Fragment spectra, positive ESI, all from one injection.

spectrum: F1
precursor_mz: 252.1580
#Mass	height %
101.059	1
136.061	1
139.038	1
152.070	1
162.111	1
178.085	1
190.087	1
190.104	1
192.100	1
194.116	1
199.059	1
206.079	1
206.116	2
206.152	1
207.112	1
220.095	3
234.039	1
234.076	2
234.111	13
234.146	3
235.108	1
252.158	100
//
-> Losses from the precursor: C2H6O to 206.116. Ion formula probably C14H22NO3+. Eluted at 89 s.

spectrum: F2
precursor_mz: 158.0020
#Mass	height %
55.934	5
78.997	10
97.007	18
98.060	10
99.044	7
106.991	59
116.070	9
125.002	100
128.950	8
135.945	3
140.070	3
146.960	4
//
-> No annotation. Eluted at 84 s.

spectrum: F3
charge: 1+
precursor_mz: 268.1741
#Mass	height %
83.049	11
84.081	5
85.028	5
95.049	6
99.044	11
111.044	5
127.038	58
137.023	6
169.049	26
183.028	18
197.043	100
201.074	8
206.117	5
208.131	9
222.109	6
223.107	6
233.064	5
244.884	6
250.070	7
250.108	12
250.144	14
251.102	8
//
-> Ion formula probably C11H26NO6+. This spectrum alone may not be enough to confirm it. Eluted at 76 s.

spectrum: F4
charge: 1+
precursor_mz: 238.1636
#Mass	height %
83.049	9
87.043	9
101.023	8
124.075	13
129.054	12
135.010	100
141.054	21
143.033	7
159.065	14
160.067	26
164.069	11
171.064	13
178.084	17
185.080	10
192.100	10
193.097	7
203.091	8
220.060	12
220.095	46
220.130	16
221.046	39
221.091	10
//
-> Ion formula probably C10H24NO5+. Another ion of the same compound would help confirm this. Eluted at 76 s.

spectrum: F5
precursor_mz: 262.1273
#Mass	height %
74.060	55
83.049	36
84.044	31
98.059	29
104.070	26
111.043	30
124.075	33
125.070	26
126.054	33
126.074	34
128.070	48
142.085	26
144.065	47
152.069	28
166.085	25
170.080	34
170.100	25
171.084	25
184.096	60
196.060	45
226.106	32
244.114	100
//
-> Losses from the precursor: 2 H2O to 226.106. Ion formula probably C11H20NO6+. This spectrum alone may not be enough to confirm it. (p = 0.63). Eluted at 79 s.

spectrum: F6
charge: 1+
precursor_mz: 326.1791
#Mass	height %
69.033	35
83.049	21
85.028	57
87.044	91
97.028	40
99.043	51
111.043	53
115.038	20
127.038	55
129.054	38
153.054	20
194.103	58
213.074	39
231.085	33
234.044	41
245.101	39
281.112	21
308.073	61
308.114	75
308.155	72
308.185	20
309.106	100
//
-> Ion formula probably C13H28NO8+. This spectrum alone may not be enough to confirm it. (p = 0.75). Eluted at 78 s.

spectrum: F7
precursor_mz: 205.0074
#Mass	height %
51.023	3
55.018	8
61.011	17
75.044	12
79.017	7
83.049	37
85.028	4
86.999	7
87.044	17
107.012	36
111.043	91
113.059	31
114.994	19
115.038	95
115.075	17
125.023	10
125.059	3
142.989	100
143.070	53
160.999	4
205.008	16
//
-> Fragments with one fitting formula: 79.017 C5H3O+. Candidate ion formulas, none certain: C7H10O3PS+ (84% of fragment height). Eluted at 71 s.

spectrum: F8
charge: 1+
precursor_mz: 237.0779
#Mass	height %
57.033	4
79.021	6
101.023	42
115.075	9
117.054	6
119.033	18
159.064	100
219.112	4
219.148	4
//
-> Fragments with one fitting formula: 159.064 C7H11O4+, 119.033 C4H7O4+, 117.054 C5H9O3+, 115.075 C6H11O2+, 101.023 C4H5O3+. Candidate ion formulas, none certain: C9H17O5S+ (85% of fragment height). The first would be C9H16O5S as [M+H]+. Eluted at 73 s.

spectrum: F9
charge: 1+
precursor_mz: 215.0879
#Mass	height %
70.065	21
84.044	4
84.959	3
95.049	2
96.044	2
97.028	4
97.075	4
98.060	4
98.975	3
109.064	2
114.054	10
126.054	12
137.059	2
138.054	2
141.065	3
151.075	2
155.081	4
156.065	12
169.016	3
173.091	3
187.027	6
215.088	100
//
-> Fragments with one fitting formula: 173.091 C7H13N2O3+, 156.065 C7H10NO3+, 155.081 C7H11N2O2+, 97.075 C5H9N2+, 84.044 C4H6NO+. Often a marker: 84.044 (glutamate or glutamine fragment); isomers are possible. Eluted at 70 s.

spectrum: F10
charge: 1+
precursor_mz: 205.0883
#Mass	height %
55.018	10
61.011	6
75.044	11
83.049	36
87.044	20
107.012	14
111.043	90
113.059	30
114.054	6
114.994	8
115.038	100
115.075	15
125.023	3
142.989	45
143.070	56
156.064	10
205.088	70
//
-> Ion formula probably C9H17O3S+. (p = 0.60). Eluted at 69 s.
Ranked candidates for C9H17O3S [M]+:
- COC(=O)CCC(=O)CC[S+](C)C (in silico), p=14%
- other, p=86%

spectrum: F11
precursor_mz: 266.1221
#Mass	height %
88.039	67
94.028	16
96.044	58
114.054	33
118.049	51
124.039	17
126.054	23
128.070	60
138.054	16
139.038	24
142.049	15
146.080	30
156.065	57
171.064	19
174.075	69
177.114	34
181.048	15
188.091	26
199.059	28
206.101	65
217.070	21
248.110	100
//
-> Losses from the precursor: C2H4O2 to 206.101. Fragments: 206.101 C8H16NO5+, 174.075 C7H12NO4+, 156.065 C7H10NO3+, 128.070 C6H10NO2+, 96.044 C5H6NO+, 88.039 C3H6NO2+. Likely formula C10H19NO7 ([M+H]+, ion C10H20NO7+). (p = 0.86). Eluted at 79 s.

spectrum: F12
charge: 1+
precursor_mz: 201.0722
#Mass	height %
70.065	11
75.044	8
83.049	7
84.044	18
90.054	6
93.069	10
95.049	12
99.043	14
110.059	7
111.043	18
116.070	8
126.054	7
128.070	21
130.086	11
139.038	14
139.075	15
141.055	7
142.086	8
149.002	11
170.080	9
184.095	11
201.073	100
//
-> Fragments with one fitting formula: 128.070 C6H10NO2+, 126.054 C6H8NO2+, 110.059 C6H8NO+, 75.044 C3H7O2+. Eluted at 80 s.

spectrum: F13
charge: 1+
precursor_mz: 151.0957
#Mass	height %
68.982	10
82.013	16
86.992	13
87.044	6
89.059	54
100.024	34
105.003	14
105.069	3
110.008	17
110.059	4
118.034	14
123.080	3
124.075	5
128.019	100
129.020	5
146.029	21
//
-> Ion formula C6H15O4+; adduct and structure open. Much of the strong signal is not assigned to this ion. Eluted at 70 s.

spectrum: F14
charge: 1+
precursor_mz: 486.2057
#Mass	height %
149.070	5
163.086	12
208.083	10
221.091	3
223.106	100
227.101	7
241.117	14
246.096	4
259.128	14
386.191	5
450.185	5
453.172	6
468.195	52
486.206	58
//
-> Losses from the precursor: H2O to 468.195. Ion formula probably C21H32N3O10+. (p = 0.59). Eluted at 71 s.

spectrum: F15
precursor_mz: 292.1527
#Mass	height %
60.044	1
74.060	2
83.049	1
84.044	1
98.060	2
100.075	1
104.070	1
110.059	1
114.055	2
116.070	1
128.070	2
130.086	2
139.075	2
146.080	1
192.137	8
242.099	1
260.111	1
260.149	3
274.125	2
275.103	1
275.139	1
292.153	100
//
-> Main product ions: 192.137 C12H18NO+, 139.075 C8H11O2+. Likely formula C16H21NO4 ([M+H]+, ion C16H22NO4+). (p = 0.81). Eluted at 91 s.

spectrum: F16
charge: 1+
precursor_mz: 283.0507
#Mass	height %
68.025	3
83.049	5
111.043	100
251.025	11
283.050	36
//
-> Losses from the precursor: CH4O to 251.025. Candidate ion formulas, none certain: C17H12ClO2+ (74% of fragment height). Eluted at 75 s.

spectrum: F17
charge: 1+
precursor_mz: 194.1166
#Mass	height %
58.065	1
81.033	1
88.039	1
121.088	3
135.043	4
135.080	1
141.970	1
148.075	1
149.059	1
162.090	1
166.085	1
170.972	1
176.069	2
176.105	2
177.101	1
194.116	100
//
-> Losses from the precursor: H2O to 176.105, CH4O to 162.090, C2H6O to 148.075, C3H9N to 135.043. Likely formula C11H15NO2 ([M+H]+, ion C11H16NO2+). (p = 0.84). Eluted at 84 s.

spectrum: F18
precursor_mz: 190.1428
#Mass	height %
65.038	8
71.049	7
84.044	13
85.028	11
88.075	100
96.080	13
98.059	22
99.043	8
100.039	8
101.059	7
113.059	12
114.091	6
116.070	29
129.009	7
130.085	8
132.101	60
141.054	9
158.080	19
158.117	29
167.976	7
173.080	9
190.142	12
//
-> Losses from the precursor: CH4O to 158.117. Likely formula C9H19NO3 ([M+H]+, ion C9H20NO3+). (p = 0.83). Eluted at 85 s.
Ranked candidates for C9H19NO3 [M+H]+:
- 4-(dimethylamino)-6-methoxy-2-methyloxan-3-ol, COC1CC(N(C)C)C(O)C(C)O1, p=13%
- other, p=87%

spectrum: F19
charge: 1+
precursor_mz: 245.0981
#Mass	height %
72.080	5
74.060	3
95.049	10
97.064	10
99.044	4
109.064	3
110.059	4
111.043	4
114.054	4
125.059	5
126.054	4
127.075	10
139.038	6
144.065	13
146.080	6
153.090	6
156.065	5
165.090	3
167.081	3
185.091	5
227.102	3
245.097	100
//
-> Fragments with one fitting formula: 167.081 C8H11N2O2+, 109.064 C7H9O+, 95.049 C6H7O+. Candidate ion formulas, none certain: C7H13N6O4+ (72% of fragment height). Eluted at 79 s.

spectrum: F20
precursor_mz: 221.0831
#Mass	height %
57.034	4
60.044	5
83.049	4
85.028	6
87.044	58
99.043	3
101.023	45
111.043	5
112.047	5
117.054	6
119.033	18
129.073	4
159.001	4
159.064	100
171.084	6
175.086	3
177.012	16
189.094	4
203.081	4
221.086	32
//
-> Likely formula C9H17O4S ([M]+, ion C9H17O4S+). (p = 0.77). Eluted at 68 s.
Ranked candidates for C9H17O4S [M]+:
- COC(=O)CC(=O)OCCC[S+](C)C (in silico), p=12%
- other, p=88%

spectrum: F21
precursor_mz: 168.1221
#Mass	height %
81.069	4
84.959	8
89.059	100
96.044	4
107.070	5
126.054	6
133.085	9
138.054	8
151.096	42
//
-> Losses from the precursor: NH3 to 151.096. [M+NH4]+ of C6H14O4, probably Triethylene glycol, OCCOCCOCCO. Likely class: Organooxygen compounds. (p = 0.79). Eluted at 67 s.
Ranked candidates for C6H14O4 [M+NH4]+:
- Triethylene glycol, OCCOCCOCCO, p=79%
- other, p=21%

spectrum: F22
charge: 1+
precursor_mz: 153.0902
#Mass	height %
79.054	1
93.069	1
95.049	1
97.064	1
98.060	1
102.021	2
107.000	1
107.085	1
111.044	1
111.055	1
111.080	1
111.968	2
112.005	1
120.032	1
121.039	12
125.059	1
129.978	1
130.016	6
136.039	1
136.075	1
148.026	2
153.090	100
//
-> Likely formula C9H12O2 ([M+H]+, ion C9H13O2+). Eluted at 79 s.

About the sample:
Source given for the study: environmental samples
Extract: PPL solid-phase extraction
Material: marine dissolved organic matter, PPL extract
Method: laboratory 30
Study: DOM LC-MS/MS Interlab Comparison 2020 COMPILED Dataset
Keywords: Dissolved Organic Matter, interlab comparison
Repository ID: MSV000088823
